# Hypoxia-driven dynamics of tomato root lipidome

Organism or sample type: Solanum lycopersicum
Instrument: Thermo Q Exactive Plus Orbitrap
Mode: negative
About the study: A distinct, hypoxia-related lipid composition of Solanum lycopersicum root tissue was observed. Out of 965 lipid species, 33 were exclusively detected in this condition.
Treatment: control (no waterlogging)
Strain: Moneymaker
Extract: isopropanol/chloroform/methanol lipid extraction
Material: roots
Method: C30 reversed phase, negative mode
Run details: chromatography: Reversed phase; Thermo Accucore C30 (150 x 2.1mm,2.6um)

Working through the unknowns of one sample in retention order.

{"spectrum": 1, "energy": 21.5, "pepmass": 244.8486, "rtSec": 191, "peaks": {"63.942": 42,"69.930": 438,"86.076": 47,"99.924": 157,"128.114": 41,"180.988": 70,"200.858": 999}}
Likely inorganic or metal-containing ion. This scan alone may not settle the call. Confidence 0.78.

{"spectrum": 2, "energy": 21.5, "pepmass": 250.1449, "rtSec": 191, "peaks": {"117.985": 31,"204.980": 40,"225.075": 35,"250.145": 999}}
Likely inorganic or metal-containing ion. This scan alone may not settle the call. Confidence 0.78.

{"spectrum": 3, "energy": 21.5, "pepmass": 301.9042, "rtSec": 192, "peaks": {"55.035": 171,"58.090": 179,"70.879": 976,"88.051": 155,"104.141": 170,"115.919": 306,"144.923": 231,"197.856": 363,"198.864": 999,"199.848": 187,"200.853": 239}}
Likely inorganic or metal-containing ion. This scan alone may not settle the call. Confidence 0.78.

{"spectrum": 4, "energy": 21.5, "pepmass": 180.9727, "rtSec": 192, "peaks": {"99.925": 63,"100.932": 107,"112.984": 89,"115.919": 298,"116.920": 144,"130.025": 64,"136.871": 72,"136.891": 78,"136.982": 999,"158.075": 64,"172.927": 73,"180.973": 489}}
Likely inorganic or metal-containing ion. Confidence 0.80.

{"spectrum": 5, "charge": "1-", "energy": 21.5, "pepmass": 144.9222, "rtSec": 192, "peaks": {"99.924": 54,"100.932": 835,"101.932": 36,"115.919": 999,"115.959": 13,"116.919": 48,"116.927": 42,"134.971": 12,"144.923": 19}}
Likely inorganic or metal-containing ion. Confidence 0.80.

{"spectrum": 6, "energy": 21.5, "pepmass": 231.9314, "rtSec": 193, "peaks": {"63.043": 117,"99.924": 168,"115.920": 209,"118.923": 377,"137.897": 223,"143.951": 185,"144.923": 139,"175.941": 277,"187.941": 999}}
Likely inorganic or metal-containing ion. Confidence 0.80.

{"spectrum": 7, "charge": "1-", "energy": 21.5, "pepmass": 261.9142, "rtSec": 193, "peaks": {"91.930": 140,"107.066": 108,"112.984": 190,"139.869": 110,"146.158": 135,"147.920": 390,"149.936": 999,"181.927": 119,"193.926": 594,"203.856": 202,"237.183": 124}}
Likely inorganic or metal-containing ion. Confidence 0.80.

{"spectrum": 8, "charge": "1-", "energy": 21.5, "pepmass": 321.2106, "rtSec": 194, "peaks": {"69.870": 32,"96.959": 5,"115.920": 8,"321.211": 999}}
Best ion formula, uncertain: C16H33O4S-. This scan alone may not settle the call.

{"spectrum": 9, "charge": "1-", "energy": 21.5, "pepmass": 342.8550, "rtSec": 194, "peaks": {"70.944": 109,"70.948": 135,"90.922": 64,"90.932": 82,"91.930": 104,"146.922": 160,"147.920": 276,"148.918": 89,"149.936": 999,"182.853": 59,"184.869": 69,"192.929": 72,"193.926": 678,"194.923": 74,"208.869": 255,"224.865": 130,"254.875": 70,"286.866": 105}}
Likely inorganic or metal-containing ion. Confidence 0.80.

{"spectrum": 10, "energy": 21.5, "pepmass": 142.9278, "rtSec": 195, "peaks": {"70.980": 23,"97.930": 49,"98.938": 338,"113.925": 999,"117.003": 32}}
Likely inorganic or metal-containing ion. This scan alone may not settle the call. Confidence 0.78.

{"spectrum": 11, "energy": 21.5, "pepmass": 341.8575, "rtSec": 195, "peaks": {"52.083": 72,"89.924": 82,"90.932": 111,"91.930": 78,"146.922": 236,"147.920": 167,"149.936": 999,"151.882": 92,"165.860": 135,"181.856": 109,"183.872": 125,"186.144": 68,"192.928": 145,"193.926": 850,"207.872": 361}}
Likely inorganic or metal-containing ion. Confidence 0.80.

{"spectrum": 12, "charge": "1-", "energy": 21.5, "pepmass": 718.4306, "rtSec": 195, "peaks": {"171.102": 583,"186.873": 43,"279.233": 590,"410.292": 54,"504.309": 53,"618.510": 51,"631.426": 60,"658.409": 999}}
Best ion formula, uncertain: C36H65NO11P-.
Annotated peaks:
  m/z 171.102 C9H15O3-
  m/z 279.233 C18H31O2-
  m/z 410.292 C23H40NO5-
  m/z 504.309 C25H47NO7P-
  m/z 658.409 C34H61NO9P- (loss of C2H4O2)

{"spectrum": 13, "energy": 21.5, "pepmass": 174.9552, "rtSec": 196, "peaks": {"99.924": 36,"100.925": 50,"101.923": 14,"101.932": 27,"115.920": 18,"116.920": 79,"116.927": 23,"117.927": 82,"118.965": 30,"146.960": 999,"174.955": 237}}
Likely inorganic or metal-containing ion. Confidence 0.80.

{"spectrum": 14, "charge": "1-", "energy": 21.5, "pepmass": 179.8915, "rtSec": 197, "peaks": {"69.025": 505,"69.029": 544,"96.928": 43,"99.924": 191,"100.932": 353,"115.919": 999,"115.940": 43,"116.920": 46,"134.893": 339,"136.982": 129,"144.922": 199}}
Likely inorganic or metal-containing ion. Confidence 0.80.

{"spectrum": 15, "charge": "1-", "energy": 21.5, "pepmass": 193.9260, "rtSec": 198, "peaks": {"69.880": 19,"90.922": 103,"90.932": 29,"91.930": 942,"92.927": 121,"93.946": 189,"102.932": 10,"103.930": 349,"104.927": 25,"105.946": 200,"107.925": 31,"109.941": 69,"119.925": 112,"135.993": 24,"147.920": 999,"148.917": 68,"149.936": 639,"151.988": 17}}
Likely inorganic or metal-containing ion. Confidence 0.80.
